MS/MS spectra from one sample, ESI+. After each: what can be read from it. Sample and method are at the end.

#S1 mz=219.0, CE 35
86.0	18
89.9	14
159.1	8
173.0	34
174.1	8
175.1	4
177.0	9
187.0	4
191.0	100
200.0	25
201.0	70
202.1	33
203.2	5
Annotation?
Ion formula probably C9H8NaO5+. The call may need more than this one scan. RT 15.0 min.

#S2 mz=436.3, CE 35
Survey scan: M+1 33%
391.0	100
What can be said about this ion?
Ion formula probably C26H46NO4+. The call may need more than this one scan. RT 5.2 min.

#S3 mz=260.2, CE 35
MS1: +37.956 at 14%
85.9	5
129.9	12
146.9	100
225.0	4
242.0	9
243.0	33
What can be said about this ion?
Ion formula probably C11H22N3O4+. The call may need more than this one scan. RT 15.1 min.

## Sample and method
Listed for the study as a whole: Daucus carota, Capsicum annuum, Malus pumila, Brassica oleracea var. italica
Acquired on: LTQ-FT (Thermo Fisher Scientific)
Sample: organism: Brassica rapa var. pekinensis; isolate: KDRI2022_SE62_KP005; tissue: shoot
Study: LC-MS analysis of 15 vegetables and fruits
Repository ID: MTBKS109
